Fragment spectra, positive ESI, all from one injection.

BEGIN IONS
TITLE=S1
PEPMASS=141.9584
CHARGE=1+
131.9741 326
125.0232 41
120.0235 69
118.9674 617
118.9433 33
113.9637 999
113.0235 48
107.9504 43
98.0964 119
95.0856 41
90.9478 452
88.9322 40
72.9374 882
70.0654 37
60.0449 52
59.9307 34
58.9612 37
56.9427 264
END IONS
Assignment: Likely inorganic or metal-containing ion. Eluted at 3.6 min.

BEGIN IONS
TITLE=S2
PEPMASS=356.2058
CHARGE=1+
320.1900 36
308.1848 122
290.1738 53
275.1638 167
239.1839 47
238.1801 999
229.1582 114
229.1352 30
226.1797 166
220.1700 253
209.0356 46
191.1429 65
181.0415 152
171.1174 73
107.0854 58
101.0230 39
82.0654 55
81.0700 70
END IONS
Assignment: Ion C18H30NO6+, likely [M+H]+ of C18H29NO6; structure open. Eluted at 3.6 min.
Peaks: 81.0700 C6H9+; 82.0654 C5H8N+; 107.0854 C8H11+; 171.1174 C13H15+ (loss of C5H15NO6); 191.1429 C13H19O+ (loss of C5H11NO5); 220.1700 C14H22NO+ (loss of C4H8O5); 226.1797 C13H24NO2+ (loss of C5H6O4); 229.1582 C16H21O+ (loss of C2H9NO5); 238.1801 C14H24NO2+ (loss of C4H6O4); 275.1638 C17H23O3+ (loss of CH7NO3); 290.1738 C17H24NO3+ (loss of CH6O3); 308.1848 C17H26NO4+ (loss of CH4O2)

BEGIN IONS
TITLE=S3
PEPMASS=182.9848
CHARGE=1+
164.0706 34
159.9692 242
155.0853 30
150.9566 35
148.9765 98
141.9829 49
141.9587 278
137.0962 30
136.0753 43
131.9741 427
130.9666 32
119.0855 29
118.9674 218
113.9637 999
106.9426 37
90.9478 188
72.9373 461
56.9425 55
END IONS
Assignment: Likely inorganic or metal-containing ion. Eluted at 3.7 min.

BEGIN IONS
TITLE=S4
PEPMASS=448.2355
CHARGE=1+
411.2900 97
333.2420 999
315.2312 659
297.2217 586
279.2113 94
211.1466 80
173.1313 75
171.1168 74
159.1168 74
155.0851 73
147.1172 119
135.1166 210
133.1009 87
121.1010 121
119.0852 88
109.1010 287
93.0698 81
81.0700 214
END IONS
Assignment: Ion C21H38NO7S+, likely [M+NH4]+ of C21H34O7S; structure open. Some main peaks are unassigned, so the spectrum may be mixed. Eluted at 3.8 min.

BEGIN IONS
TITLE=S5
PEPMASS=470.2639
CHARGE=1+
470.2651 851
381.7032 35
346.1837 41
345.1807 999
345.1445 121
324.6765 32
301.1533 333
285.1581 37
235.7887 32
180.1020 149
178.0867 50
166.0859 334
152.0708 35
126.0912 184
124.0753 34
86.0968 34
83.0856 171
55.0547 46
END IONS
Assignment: Best ion formula, uncertain: C26H36N3O5+. Possibly formed in the source. Eluted at 3.6 min.
Peaks: 55.0547 C4H7+; 83.0856 C6H11+; 126.0912 C7H12NO+; 166.0859 C9H12NO2+; 178.0867 C10H12NO2+; 180.1020 C10H14NO2+; 301.1533 C17H21N2O3+ (loss of C9H15NO2); 345.1445 C18H21N2O5+ (loss of C8H15N); 345.1807 C19H25N2O4+ (loss of C7H11NO); 470.2651 precursor

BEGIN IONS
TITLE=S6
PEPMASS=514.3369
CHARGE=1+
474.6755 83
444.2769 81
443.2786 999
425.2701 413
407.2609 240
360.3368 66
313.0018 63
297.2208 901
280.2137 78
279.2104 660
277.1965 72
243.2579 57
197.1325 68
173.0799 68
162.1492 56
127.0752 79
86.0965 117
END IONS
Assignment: Ion C27H48NO8+, likely [M+NH4]+ of C27H44O8; structure open. Eluted at 3.6 min.
Peaks: 127.0752 C7H11O2+; 162.1492 C8H20NO2+; 173.0799 C8H13O4+; 197.1325 C15H17+; 279.2104 C21H27+; 425.2701 C27H37O4+ (loss of H11NO4); 443.2786 C27H39O5+ (loss of H9NO3)

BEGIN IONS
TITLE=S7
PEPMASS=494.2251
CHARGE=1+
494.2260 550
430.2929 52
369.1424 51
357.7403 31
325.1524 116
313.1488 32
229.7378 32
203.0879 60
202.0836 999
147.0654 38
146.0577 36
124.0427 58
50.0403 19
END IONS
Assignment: Best ion formula, uncertain: C25H33N3NaO6+. This ion alone may not settle the call. Eluted at 3.8 min.
Peaks: 202.0836 C10H13NNaO2+; 325.1524 C17H22N2NaO3+ (loss of C8H11NO3); 369.1424 C18H22N2NaO5+ (loss of C7H11NO); 494.2260 precursor

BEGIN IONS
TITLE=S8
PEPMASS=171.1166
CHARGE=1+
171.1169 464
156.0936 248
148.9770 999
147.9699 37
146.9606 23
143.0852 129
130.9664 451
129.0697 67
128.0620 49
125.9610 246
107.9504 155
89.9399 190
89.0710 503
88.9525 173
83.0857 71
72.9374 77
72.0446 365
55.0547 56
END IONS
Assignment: Composition C13H15+; not identified further. Possibly formed in the source. Some main peaks are unassigned, so the spectrum may be mixed. Eluted at 3.6 min.

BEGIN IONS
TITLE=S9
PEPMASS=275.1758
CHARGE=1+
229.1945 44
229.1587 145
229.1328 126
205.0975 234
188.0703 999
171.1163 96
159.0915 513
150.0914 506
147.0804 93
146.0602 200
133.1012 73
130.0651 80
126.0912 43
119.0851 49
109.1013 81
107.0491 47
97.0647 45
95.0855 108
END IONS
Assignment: Best ion formula, uncertain: C16H23N2O2+. This scan alone may not settle the call. Eluted at 3.7 min.
Peaks: 95.0855 C7H11+ (loss of C9H12N2O2); 97.0647 C6H9O+ (loss of C10H14N2O); 107.0491 C7H7O+ (loss of C9H16N2O); 109.1013 C8H13+ (loss of C8H10N2O2); 119.0851 C9H11+ (loss of C7H12N2O2); 126.0912 C7H12NO+ (loss of C9H11NO); 130.0651 C9H8N+ (loss of C7H15NO2); 133.1012 C10H13+ (loss of C6H10N2O2); 146.0602 C9H8NO+ (loss of C7H15NO); 147.0804 C10H11O+ (loss of C6H12N2O); 150.0914 C9H12NO+ (loss of C7H11NO); 159.0915 C10H11N2+ (loss of C6H12O2); 171.1163 C13H15+ (loss of C3H8N2O2); 188.0703 C11H10NO2+ (loss of C5H13N); 205.0975 C11H13N2O2+ (loss of C5H10); 229.1328 C14H17N2O+ (loss of C2H6O)

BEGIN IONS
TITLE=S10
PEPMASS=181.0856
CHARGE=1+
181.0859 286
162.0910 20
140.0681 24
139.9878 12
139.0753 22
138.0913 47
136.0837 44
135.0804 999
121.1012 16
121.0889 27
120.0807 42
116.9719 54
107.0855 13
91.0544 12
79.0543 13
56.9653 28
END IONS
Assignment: Ion C10H13O3+, likely [M+H]+ of C10H12O3; structure open. Eluted at 3.8 min.
Peaks: 135.0804 C9H11O+ (loss of CH2O2); 181.0859 precursor

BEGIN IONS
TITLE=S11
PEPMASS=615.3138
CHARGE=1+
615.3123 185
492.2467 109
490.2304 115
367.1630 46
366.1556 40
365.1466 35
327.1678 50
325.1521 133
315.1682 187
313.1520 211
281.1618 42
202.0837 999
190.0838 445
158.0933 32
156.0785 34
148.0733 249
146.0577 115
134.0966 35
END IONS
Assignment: [M+Na]+ of C33H44N4O6; best candidate, uncertain: Urobilinogen, CCC1=C(C)C(Cc2[nH]c(Cc3[nH]c(CC4NC(=O)C(C)=C4CC)c(C)c3CCC(=O)O)c(CCC(=O)O)c2C)NC1=O. Likely class: Tetrapyrroles and derivatives. Eluted at 3.8 min.
Candidates for C33H44N4O6 [M+Na]+, with the chance of each: Urobilinogen, CCC1=C(C)C(Cc2[nH]c(Cc3[nH]c(CC4NC(=O)C(C)=C4CC)c(C)c3CCC(=O)O)c(CCC(=O)O)c2C)NC1=O (0.69); CCC1=C(C)C(Cc2[nH]c(Cc3[nH]c(CC4NC(=O)C(CC)=C4C)c(C)c3CCC(=O)O)c(CCC(=O)O)c2C)NC1=O (0.08); none of these (0.23)
Peaks: 146.0577 C7H9NNaO+; 148.0733 C7H11NNaO+; 190.0838 C9H13NNaO2+; 202.0837 C10H13NNaO2+; 313.1520 C16H22N2NaO3+; 315.1682 C16H24N2NaO3+; 325.1521 C17H22N2NaO3+; 327.1678 C17H24N2NaO3+; 367.1630 C19H24N2NaO4+; 490.2304 C26H33N3NaO5+ (loss of C7H11NO); 492.2467 C26H35N3NaO5+ (loss of C7H9NO); 615.3123 precursor

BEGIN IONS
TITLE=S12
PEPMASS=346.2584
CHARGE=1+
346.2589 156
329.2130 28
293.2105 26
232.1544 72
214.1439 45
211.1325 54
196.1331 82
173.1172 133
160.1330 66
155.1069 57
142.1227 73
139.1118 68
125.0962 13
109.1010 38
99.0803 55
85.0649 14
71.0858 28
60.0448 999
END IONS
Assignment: Ion C18H36NO5+, likely [M+H]+ of C18H35NO5; structure open. This scan alone may not settle the call. Eluted at 3.7 min.
Peaks: 60.0448 C2H6NO+; 99.0803 C6H11O+; 139.1118 C9H15O+; 142.1227 C8H16NO+; 155.1069 C9H15O2+ (loss of C9H21NO3); 160.1330 C8H18NO2+ (loss of C10H18O3); 173.1172 C9H17O3+ (loss of C9H19NO2); 214.1439 C11H20NO3+ (loss of C7H16O2); 232.1544 C11H22NO4+ (loss of C7H14O); 346.2589 precursor

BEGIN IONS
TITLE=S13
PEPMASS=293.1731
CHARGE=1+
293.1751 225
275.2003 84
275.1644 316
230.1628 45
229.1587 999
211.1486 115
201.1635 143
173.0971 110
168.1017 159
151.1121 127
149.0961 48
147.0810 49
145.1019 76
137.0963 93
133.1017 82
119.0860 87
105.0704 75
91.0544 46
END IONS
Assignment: Best ion formula, uncertain: C17H25O4+. Eluted at 3.7 min.
Peaks: 91.0544 C7H7+; 105.0704 C8H9+ (loss of C9H16O4); 119.0860 C9H11+ (loss of C8H14O4); 133.1017 C10H13+ (loss of C7H12O4); 137.0963 C9H13O+ (loss of C8H12O3); 145.1019 C11H13+ (loss of C6H12O4); 147.0810 C10H11O+ (loss of C7H14O3); 149.0961 C10H13O+ (loss of C7H12O3); 151.1121 C10H15O+ (loss of C7H10O3); 201.1635 C15H21+ (loss of C2H4O4); 211.1486 C16H19+ (loss of CH6O4); 229.1587 C16H21O+ (loss of CH2O2 + H2O); 275.1644 C17H23O3+ (loss of H2O); 293.1751 precursor

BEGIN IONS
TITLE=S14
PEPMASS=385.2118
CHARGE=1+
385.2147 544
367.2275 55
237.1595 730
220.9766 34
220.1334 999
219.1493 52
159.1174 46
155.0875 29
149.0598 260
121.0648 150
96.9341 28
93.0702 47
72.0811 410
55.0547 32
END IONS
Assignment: Ranked ion formulas (unconfirmed): C22H29N2O4+ 0.90. Top candidate: [M+H]+ of C22H28N2O4. If C22H29N2O4+: assigned ions: 237.1595 C13H21N2O2+, 220.1334 C13H18NO2+, 219.1493 C13H19N2O+, 159.1174 C12H15+, 149.0598 C9H9O2+, 121.0648 C8H9O+, 93.0702 C7H9+, 72.0811 C4H10N+. Eluted at 3.6 min.

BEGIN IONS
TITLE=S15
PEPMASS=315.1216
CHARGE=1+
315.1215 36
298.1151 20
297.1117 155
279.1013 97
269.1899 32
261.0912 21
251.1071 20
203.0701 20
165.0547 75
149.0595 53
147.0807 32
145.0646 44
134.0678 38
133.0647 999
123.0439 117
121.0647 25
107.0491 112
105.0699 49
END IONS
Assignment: Tentatively 6-Hydroxyenterolactone, O=C1OCC(Cc2cccc(O)c2)C1Cc1cc(O)ccc1O or a related isomer (C18H18O5, [M+H]+). Likely class: Furanoid lignans. Eluted at 3.6 min.
Candidates for C18H18O5 [M+H]+, with the chance of each: 5-Hydroxyenterolactone, O=C1OCC(Cc2cccc(O)c2)C1Cc1cc(O)cc(O)c1 (0.26); 4'-Hydroxyenterolactone, O=C1OCC(Cc2ccc(O)c(O)c2)C1Cc1cccc(O)c1 (0.10); 4-Hydroxyenterolactone, O=C1OCC(Cc2cccc(O)c2)C1Cc1ccc(O)c(O)c1 (0.08); 6'-Hydroxyenterolactone, O=C1OCC(Cc2cc(O)ccc2O)C1Cc1cccc(O)c1 (0.04); 6-Hydroxyenterolactone, O=C1OCC(Cc2cccc(O)c2)C1Cc1cc(O)ccc1O (0.04); none of these (0.48)
Peaks: 105.0699 C8H9+; 107.0491 C7H7O+; 123.0439 C7H7O2+ (loss of C11H12O3); 133.0647 C9H9O+ (loss of C9H10O4); 145.0646 C10H9O+ (loss of C8H10O4); 149.0595 C9H9O2+ (loss of C9H10O3); 165.0547 C9H9O3+ (loss of C9H10O2); 279.1013 C18H15O3+ (loss of 2 H2O); 297.1117 C18H17O4+ (loss of H2O); 315.1215 precursor

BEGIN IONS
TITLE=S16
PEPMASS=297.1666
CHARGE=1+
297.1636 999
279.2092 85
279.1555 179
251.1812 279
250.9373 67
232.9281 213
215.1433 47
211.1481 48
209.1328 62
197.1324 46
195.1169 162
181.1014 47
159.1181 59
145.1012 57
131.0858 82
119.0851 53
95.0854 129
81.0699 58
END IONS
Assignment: Likely inorganic or metal-containing ion. This scan alone may not settle the call. Eluted at 3.7 min.

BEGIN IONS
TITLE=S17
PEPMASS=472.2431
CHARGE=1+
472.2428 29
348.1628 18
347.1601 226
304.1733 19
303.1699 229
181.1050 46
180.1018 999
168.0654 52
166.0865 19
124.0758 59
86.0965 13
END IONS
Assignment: Best ion formula, uncertain: C25H34N3O6+. This scan alone may not settle the call. Eluted at 3.7 min.
Peaks: 124.0758 C7H10NO+; 168.0654 C8H10NO3+; 180.1018 C10H14NO2+; 303.1699 C17H23N2O3+ (loss of C8H11NO3); 347.1601 C18H23N2O5+ (loss of C7H11NO); 472.2428 precursor

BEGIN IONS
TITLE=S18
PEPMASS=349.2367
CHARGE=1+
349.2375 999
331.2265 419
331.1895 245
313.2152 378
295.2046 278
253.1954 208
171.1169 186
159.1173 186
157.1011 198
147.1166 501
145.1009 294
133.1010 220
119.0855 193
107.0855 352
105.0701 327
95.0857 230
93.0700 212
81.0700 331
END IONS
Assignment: Tentatively Alfadolone, CC12CC(=O)C3C(CCC4CC(O)CCC43C)C1CCC2C(=O)CO or a related isomer (C21H32O4, [M+H]+). Eluted at 3.8 min.
Candidates for C21H32O4 [M+H]+, with the chance of each: Alfadolone, CC12CC(=O)C3C(CCC4CC(O)CCC43C)C1CCC2C(=O)CO (0.46); CC(=O)C1(O)CCC2C3CCC4CC(O)CCC4(C)C3C(=O)CC21C (0.20); CC(=O)C1CCC2C3CCC4CC(O)C(O)CC4(C)C3C(=O)CC12C (0.07); none of these (0.27)
Peaks: 81.0700 C6H9+; 93.0700 C7H9+; 95.0857 C7H11+; 105.0701 C8H9+; 107.0855 C8H11+; 119.0855 C9H11+; 133.1010 C10H13+; 145.1009 C11H13+; 147.1166 C11H15+; 157.1011 C12H13+ (loss of C9H20O4); 159.1173 C12H15+ (loss of C9H18O4); 171.1169 C13H15+ (loss of C8H18O4); 253.1954 C19H25+ (loss of C2H8O4); 295.2046 C21H27O+ (loss of 3 H2O); 313.2152 C21H29O2+ (loss of 2 H2O); 331.2265 C21H31O3+ (loss of H2O); 349.2375 precursor

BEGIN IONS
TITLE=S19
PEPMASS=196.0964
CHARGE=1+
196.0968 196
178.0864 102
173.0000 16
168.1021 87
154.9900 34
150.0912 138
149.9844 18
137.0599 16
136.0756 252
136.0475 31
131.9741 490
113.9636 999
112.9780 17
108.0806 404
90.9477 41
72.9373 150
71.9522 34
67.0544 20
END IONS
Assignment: Best ion formula, uncertain: C10H14NO3+. This spectrum alone may not be enough to confirm it. Some main peaks are unassigned, so the spectrum may be mixed. Eluted at 3.7 min.

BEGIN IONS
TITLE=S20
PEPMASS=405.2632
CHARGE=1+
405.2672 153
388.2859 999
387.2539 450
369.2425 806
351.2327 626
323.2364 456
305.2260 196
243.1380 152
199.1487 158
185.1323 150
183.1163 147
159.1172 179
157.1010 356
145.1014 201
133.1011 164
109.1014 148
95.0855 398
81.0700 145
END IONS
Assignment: Ion C24H37O5+, likely [M+H]+ of C24H36O5; structure open. Likely class: Steroids and steroid derivatives. Eluted at 3.8 min.
Candidates for C24H36O5 [M+H]+, with the chance of each: 12alpha-hydroxy-3,7-diketocholanic acid, CC(CCC(=O)O)C1CCC2C3C(=O)CC4CC(=O)CCC4(C)C3CC(O)C12C (0.15); 3alpha,12alpha-Dihydroxy-6-oxo-5beta-chol-7-en-24-oic Acid, CC(CCC(=O)O)C1CCC2C3=CC(=O)C4CC(O)CCC4(C)C3CC(O)C21C (0.09); 6,7-diketolithocholic acid, CC(CCC(=O)O)C1CCC2C3C(=O)C(=O)C4CC(O)CCC4(C)C3CCC12C (0.04); 3alpha-Hydroxy-1,7-dioxo-5beta-cholan-24-oic Acid, CC(CCC(=O)O)C1CCC2C3C(=O)CC4CC(O)CC(=O)C4(C)C3CCC12C (0.04); 2beta,3beta-Dihydroxy-6-oxo-5alpha-chol-7-en-24-oic acid, CC(CCC(=O)O)C1CCC2C3=CC(=O)C4CC(O)C(O)CC4(C)C3CCC21C (0.03); none of these (0.65)
Peaks: 81.0700 C6H9+; 95.0855 C7H11+; 109.1014 C8H13+; 133.1011 C10H13+; 145.1014 C11H13+; 157.1010 C12H13+; 159.1172 C12H15+; 183.1163 C14H15+; 185.1323 C14H17+; 199.1487 C15H19+; 243.1380 C16H19O2+ (loss of C8H18O3); 305.2260 C23H29+ (loss of CH8O5); 323.2364 C23H31O+ (loss of CH6O4); 351.2327 C24H31O2+ (loss of 3 H2O); 369.2425 C24H33O3+ (loss of 2 H2O); 387.2539 C24H35O4+ (loss of H2O); 405.2672 precursor

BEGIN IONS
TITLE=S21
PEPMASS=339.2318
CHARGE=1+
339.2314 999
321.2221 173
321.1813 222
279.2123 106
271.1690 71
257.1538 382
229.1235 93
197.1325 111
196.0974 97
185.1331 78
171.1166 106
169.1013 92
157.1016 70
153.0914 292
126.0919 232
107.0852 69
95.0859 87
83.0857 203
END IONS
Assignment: Best ion formula, uncertain: C23H31O2+. This scan alone may not settle the call. Eluted at 3.6 min.
Peaks: 83.0857 C6H11+; 95.0859 C7H11+; 107.0852 C8H11+; 153.0914 C9H13O2+ (loss of C14H18); 157.1016 C12H13+ (loss of C11H18O2); 169.1013 C13H13+ (loss of C10H18O2); 171.1166 C13H15+ (loss of C10H16O2); 185.1331 C14H17+ (loss of C9H14O2); 197.1325 C15H17+ (loss of C8H14O2); 257.1538 C17H21O2+ (loss of C6H10); 271.1690 C18H23O2+ (loss of C5H8); 321.2221 C23H29O+ (loss of H2O); 339.2314 precursor

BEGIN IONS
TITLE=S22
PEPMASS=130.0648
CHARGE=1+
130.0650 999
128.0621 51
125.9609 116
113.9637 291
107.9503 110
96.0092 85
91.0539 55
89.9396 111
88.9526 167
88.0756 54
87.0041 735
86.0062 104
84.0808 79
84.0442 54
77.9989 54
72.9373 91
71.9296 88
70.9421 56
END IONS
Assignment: Best ion formula, uncertain: C9H8N+. This ion alone may not settle the call. Some main peaks are unassigned, so the spectrum may be mixed. Eluted at 3.8 min.

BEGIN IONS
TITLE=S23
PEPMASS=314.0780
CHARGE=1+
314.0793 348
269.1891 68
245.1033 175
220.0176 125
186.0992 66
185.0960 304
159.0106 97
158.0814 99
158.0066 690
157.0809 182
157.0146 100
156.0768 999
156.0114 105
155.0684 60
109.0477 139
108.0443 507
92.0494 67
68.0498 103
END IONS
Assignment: Fragments with one fitting formula: 158.0814 C7H12NO3+, 156.0768 C6H10N3O2+, 108.0443 C6H6NO+, 92.0494 C6H6N+, 68.0498 C4H6N+. Eluted at 3.7 min.

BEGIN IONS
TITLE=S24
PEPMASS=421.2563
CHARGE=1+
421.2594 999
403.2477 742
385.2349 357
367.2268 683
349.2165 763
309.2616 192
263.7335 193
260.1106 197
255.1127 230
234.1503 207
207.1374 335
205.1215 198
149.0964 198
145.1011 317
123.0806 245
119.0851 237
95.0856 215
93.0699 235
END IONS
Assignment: Ranked ion formulas (unconfirmed): C24H37O6+ 0.76. If C24H37O6+: assigned ions: 403.2477 C24H35O5+, 367.2268 C24H31O3+, 349.2165 C24H29O2+, 207.1374 C13H19O2+, 205.1215 C13H17O2+, 149.0964 C10H13O+, 145.1011 C11H13+, 123.0806 C8H11O+, 119.0851 C9H11+, 95.0856 C7H11+, 93.0699 C7H9+. Mass differences fit H2O to 403.2477, 2 H2O to 385.2349. Eluted at 3.6 min.

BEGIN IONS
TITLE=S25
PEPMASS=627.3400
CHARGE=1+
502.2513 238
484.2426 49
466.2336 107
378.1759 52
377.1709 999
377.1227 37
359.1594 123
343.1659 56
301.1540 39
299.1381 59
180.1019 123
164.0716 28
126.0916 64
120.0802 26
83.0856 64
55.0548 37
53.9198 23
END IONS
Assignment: Best ion formula, uncertain: C33H47N4O8+. Eluted at 3.7 min.
Peaks: 83.0856 C6H11+; 126.0916 C7H12NO+; 180.1019 C10H14NO2+; 299.1381 C17H19N2O3+; 343.1659 C19H23N2O4+; 359.1594 C19H23N2O5+; 377.1709 C19H25N2O6+; 466.2336 C26H32N3O5+ (loss of C7H15NO3); 484.2426 C26H34N3O6+ (loss of C7H13NO2)

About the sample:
Organism: Rattus norvegicus
Instrument: Q Exactive
Preparation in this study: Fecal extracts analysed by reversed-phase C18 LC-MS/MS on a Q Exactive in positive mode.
Material: feces
Treatment: control diet
Setting: chronic disruption of rhythms
Study: ONR Primary - Rat - fecal
Accession: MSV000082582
